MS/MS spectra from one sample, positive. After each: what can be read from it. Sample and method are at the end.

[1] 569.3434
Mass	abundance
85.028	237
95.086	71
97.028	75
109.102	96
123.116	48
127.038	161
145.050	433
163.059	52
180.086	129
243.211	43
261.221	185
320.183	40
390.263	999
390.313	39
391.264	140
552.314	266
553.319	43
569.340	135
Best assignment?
Tentative composition C29H49N2O9+. (p = 0.56). Elutes at 7.5 min.
Peak assignments: 569.340 C29H49N2O9+ precursor; 552.314 C29H46NO9+ (loss of NH3); 390.263 C23H36NO4+; 261.221 C18H29O+; 243.211 C18H27+; 180.086 C6H14NO5+; 163.059 C6H11O5+; 145.050 C6H9O4+; 127.038 C6H7O3+; 97.028 C5H5O2+; 95.086 C7H11+; 85.028 C4H5O2+

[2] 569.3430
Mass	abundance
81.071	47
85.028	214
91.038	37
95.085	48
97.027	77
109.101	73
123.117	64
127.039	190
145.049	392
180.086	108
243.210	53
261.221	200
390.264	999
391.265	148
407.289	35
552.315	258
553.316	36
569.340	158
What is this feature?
Tentative composition C29H49N2O9+. (p = 0.56). Elutes at 7.5 min.
Peak assignments: 569.340 C29H49N2O9+ precursor; 552.315 C29H46NO9+ (loss of NH3); 390.264 C23H36NO4+; 261.221 C18H29O+; 243.210 C18H27+; 180.086 C6H14NO5+; 145.049 C6H9O4+; 127.039 C6H7O3+; 109.101 C8H13+; 95.085 C7H11+; 85.028 C4H5O2+; 81.071 C6H9+

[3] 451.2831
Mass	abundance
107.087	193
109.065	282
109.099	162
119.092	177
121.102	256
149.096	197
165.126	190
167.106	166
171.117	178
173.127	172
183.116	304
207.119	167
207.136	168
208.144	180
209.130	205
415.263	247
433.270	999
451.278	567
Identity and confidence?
Low-mass fragments fit 171.117 C13H15+. Elutes at 7.5 min.

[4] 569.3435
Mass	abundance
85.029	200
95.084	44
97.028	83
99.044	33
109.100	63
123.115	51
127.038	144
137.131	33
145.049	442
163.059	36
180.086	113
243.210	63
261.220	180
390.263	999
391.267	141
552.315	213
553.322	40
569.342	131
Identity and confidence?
Tentative composition C29H49N2O9+. (p = 0.56). Elutes at 7.5 min.
Peak assignments: 569.342 C29H49N2O9+ precursor; 552.315 C29H46NO9+ (loss of NH3); 390.263 C23H36NO4+; 261.220 C18H29O+; 243.210 C18H27+; 180.086 C6H14NO5+; 145.049 C6H9O4+; 127.038 C6H7O3+; 109.100 C8H13+; 97.028 C5H5O2+; 95.084 C7H11+; 85.029 C4H5O2+

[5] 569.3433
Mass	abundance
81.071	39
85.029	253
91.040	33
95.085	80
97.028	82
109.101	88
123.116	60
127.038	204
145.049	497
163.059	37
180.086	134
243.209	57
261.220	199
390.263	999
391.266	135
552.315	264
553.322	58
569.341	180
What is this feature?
Tentative composition C29H49N2O9+. (p = 0.56). Elutes at 7.5 min.
Peak assignments: 569.341 C29H49N2O9+ precursor; 552.315 C29H46NO9+ (loss of NH3); 390.263 C23H36NO4+; 261.220 C18H29O+; 243.209 C18H27+; 180.086 C6H14NO5+; 145.049 C6H9O4+; 127.038 C6H7O3+; 109.101 C8H13+; 97.028 C5H5O2+; 95.085 C7H11+; 85.029 C4H5O2+

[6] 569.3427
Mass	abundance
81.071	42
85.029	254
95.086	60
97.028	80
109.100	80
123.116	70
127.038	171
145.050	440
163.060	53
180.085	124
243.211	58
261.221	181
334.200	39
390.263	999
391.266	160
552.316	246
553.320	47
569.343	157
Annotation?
Tentative composition C29H49N2O9+. (p = 0.56). Elutes at 7.5 min.
Peak assignments: 569.343 C29H49N2O9+ precursor; 552.316 C29H46NO9+ (loss of NH3); 390.263 C23H36NO4+; 261.221 C18H29O+; 243.211 C18H27+; 163.060 C6H11O5+; 145.050 C6H9O4+; 127.038 C6H7O3+; 109.100 C8H13+; 97.028 C5H5O2+; 95.086 C7H11+; 85.029 C4H5O2+

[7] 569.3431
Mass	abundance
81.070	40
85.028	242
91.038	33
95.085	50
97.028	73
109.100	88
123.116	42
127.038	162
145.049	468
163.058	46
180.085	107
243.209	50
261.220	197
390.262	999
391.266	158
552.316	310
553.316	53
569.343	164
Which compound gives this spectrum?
Tentative composition C29H49N2O9+. (p = 0.56). Elutes at 7.5 min.
Peak assignments: 569.343 C29H49N2O9+ precursor; 552.316 C29H46NO9+ (loss of NH3); 390.262 C23H36NO4+; 261.220 C18H29O+; 243.209 C18H27+; 180.085 C6H14NO5+; 145.049 C6H9O4+; 127.038 C6H7O3+; 109.100 C8H13+; 97.028 C5H5O2+; 95.085 C7H11+; 85.028 C4H5O2+

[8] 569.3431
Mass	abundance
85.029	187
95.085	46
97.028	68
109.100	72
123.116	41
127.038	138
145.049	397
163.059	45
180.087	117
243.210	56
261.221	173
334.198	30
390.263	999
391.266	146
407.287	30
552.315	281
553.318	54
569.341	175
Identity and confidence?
Tentative composition C29H49N2O9+. (p = 0.56). Elutes at 7.5 min.
Peak assignments: 569.341 C29H49N2O9+ precursor; 552.315 C29H46NO9+ (loss of NH3); 390.263 C23H36NO4+; 261.221 C18H29O+; 243.210 C18H27+; 180.087 C6H14NO5+; 163.059 C6H11O5+; 145.049 C6H9O4+; 127.038 C6H7O3+; 109.100 C8H13+; 97.028 C5H5O2+; 95.085 C7H11+; 85.029 C4H5O2+

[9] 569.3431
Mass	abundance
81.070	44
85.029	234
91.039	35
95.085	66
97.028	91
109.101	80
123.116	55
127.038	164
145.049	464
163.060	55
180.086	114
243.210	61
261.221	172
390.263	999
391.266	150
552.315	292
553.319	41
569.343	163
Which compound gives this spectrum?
Tentative composition C29H49N2O9+. (p = 0.56). Elutes at 7.5 min.
Peak assignments: 569.343 C29H49N2O9+ precursor; 552.315 C29H46NO9+ (loss of NH3); 390.263 C23H36NO4+; 261.221 C18H29O+; 243.210 C18H27+; 180.086 C6H14NO5+; 163.060 C6H11O5+; 145.049 C6H9O4+; 127.038 C6H7O3+; 109.101 C8H13+; 97.028 C5H5O2+; 95.085 C7H11+; 85.029 C4H5O2+; 81.070 C6H9+

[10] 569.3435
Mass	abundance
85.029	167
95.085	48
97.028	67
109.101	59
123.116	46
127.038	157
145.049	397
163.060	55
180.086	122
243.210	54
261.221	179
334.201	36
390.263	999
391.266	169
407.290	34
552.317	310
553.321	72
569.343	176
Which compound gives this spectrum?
Tentative composition C29H49N2O9+. (p = 0.56). Elutes at 7.6 min.
Peak assignments: 569.343 C29H49N2O9+ precursor; 552.317 C29H46NO9+ (loss of NH3); 390.263 C23H36NO4+; 261.221 C18H29O+; 243.210 C18H27+; 180.086 C6H14NO5+; 163.060 C6H11O5+; 145.049 C6H9O4+; 127.038 C6H7O3+; 109.101 C8H13+; 97.028 C5H5O2+; 95.085 C7H11+; 85.029 C4H5O2+

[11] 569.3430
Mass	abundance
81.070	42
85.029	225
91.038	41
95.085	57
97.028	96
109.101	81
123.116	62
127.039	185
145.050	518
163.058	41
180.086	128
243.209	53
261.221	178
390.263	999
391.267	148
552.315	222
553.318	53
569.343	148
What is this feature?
Tentative composition C29H49N2O9+. (p = 0.56). Elutes at 7.6 min.
Peak assignments: 569.343 C29H49N2O9+ precursor; 552.315 C29H46NO9+ (loss of NH3); 390.263 C23H36NO4+; 261.221 C18H29O+; 243.209 C18H27+; 180.086 C6H14NO5+; 145.050 C6H9O4+; 127.039 C6H7O3+; 109.101 C8H13+; 97.028 C5H5O2+; 95.085 C7H11+; 91.038 C3H7O3+; 85.029 C4H5O2+; 81.070 C6H9+

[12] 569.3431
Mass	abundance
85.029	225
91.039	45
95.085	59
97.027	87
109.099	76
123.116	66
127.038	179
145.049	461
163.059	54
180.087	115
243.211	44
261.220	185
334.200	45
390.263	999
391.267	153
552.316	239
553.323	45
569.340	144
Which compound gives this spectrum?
Tentative composition C29H49N2O9+. (p = 0.56). Elutes at 7.6 min.
Peak assignments: 569.340 C29H49N2O9+ precursor; 552.316 C29H46NO9+ (loss of NH3); 390.263 C23H36NO4+; 334.200 C19H28NO4+; 261.220 C18H29O+; 163.059 C6H11O5+; 145.049 C6H9O4+; 127.038 C6H7O3+; 97.027 C5H5O2+; 95.085 C7H11+; 91.039 C3H7O3+; 85.029 C4H5O2+

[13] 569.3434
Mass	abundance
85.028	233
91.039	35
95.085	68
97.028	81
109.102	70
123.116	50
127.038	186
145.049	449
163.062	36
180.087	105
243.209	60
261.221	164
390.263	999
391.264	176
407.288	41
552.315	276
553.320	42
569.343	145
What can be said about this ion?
Tentative composition C29H49N2O9+. (p = 0.56). Elutes at 7.6 min.
Peak assignments: 569.343 C29H49N2O9+ precursor; 552.315 C29H46NO9+ (loss of NH3); 407.288 C23H39N2O4+; 390.263 C23H36NO4+; 261.221 C18H29O+; 243.209 C18H27+; 180.087 C6H14NO5+; 145.049 C6H9O4+; 127.038 C6H7O3+; 109.102 C8H13+; 97.028 C5H5O2+; 95.085 C7H11+; 85.028 C4H5O2+

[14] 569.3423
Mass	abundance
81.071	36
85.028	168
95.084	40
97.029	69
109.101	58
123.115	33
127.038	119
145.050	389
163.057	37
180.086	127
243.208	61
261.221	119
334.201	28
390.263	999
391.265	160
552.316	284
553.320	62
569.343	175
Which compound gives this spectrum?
Tentative composition C29H49N2O9+. (p = 0.56). Elutes at 7.6 min.
Peak assignments: 569.343 C29H49N2O9+ precursor; 552.316 C29H46NO9+ (loss of NH3); 390.263 C23H36NO4+; 261.221 C18H29O+; 180.086 C6H14NO5+; 145.050 C6H9O4+; 127.038 C6H7O3+; 109.101 C8H13+; 97.029 C5H5O2+; 85.028 C4H5O2+

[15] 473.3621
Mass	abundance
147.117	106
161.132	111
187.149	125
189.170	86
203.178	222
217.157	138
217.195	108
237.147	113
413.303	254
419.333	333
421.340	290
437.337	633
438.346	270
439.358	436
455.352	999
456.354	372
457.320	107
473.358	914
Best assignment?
Precursor loses H2O to 455.352. Elutes at 7.6 min.

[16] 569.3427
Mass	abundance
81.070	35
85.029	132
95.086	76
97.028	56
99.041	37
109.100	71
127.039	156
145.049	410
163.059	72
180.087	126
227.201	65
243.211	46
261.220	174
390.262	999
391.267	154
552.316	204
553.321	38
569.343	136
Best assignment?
Tentative composition C29H49N2O9+. (p = 0.56). Elutes at 7.6 min.
Peak assignments: 569.343 C29H49N2O9+ precursor; 552.316 C29H46NO9+ (loss of NH3); 390.262 C23H36NO4+; 261.220 C18H29O+; 243.211 C18H27+; 227.201 C14H27O2+; 180.087 C6H14NO5+; 163.059 C6H11O5+; 145.049 C6H9O4+; 127.039 C6H7O3+; 109.100 C8H13+; 97.028 C5H5O2+; 95.086 C7H11+

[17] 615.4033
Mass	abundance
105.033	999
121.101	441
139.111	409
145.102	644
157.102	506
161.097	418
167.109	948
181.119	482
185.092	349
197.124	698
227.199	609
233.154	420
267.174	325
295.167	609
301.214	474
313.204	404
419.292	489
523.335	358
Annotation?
Not annotated. Elutes at 7.7 min.

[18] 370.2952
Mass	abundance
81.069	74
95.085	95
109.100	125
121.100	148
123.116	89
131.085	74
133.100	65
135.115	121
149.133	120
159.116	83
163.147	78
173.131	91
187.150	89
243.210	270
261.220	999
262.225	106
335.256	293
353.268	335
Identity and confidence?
C21H40NO4+; most likely C21H36O4 as [M+NH4]+. No structure assigned. (p = 1.00). Elutes at 7.8 min.
Peak assignments: 353.268 C21H37O4+ (loss of NH3); 335.256 C21H35O3+ (loss of H2O + NH3); 261.220 C18H29O+; 243.210 C18H27+; 163.147 C12H19+; 159.116 C12H15+; 131.085 C10H11+; 95.085 C7H11+; 81.069 C6H9+

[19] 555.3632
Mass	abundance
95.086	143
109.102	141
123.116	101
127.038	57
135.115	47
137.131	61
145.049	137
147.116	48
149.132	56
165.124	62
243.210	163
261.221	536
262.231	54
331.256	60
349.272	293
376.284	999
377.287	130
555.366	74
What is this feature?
Tentative composition C32H52NaO6+. This ion alone may not settle the call. (p = 0.63). Elutes at 7.8 min.
Peak assignments: 555.366 C32H52NaO6+ precursor; 349.272 C22H37O3+; 261.221 C18H29O+; 243.210 C18H27+; 165.124 C9H18NaO+; 145.049 C6H9O4+; 137.131 C10H17+; 127.038 C6H7O3+; 109.102 C8H13+; 95.086 C7H11+

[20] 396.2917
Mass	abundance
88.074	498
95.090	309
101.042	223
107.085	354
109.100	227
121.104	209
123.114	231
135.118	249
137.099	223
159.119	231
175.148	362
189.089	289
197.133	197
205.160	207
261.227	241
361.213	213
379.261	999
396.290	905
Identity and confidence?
Low-mass fragments fit 109.100 C8H13+, 107.085 C8H11+. Elutes at 7.8 min.

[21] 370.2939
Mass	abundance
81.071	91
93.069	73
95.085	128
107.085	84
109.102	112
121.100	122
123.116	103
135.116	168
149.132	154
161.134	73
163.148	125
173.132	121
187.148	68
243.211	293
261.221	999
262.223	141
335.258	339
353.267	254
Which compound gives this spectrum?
C21H40NO4+; most likely C21H36O4 as [M+NH4]+. No structure assigned. (p = 1.00). Elutes at 7.8 min.
Peak assignments: 353.267 C21H37O4+ (loss of NH3); 335.258 C21H35O3+ (loss of H2O + NH3); 261.221 C18H29O+; 243.211 C18H27+; 187.148 C14H19+; 163.148 C12H19+; 109.102 C8H13+; 107.085 C8H11+; 95.085 C7H11+; 93.069 C7H9+; 81.071 C6H9+

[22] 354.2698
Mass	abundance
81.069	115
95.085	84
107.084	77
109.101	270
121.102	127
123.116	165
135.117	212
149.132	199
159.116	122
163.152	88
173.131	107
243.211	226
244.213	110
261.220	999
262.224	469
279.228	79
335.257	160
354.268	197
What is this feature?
Low-mass fragments fit 109.101 C8H13+, 95.085 C7H11+, 81.069 C6H9+. Elutes at 7.9 min.

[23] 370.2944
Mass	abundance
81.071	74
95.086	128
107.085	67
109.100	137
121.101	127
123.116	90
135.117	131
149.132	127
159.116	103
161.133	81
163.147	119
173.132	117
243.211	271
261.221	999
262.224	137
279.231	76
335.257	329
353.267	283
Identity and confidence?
C21H40NO4+; most likely C21H36O4 as [M+NH4]+. No structure assigned. (p = 1.00). Elutes at 7.9 min.
Peak assignments: 353.267 C21H37O4+ (loss of NH3); 335.257 C21H35O3+ (loss of H2O + NH3); 279.231 C18H31O2+ (loss of C3H9NO2); 261.221 C18H29O+; 243.211 C18H27+; 163.147 C12H19+; 159.116 C12H15+; 109.100 C8H13+; 107.085 C8H11+; 95.086 C7H11+

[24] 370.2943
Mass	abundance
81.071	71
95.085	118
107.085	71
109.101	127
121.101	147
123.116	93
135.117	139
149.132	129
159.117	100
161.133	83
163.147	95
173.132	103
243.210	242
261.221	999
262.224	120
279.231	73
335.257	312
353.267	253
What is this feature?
Likely the lipid MG 18:3 (C21H36O4, [M+NH4]+). (p = 0.87). Elutes at 7.9 min.
Peak assignments: 353.267 C21H37O4+ (loss of NH3); 335.257 C21H35O3+ (loss of H2O + NH3); 279.231 C18H31O2+ (loss of C3H9NO2); 261.221 C18H29O+; 243.210 C18H27+; 163.147 C12H19+; 159.117 C12H15+; 109.101 C8H13+; 107.085 C8H11+; 95.085 C7H11+; 81.071 C6H9+

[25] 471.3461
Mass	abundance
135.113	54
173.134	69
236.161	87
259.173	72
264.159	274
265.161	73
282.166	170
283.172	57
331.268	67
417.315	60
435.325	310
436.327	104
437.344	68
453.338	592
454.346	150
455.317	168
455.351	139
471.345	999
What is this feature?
Composition C30H47O4+; not identified further. Elutes at 7.9 min.

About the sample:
Source given for the study: eudicotyledons
Instrument: Maxis II q-TOF
Preparation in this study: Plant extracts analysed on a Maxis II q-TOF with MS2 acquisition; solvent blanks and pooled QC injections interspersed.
Project: Various plant parts
MassIVE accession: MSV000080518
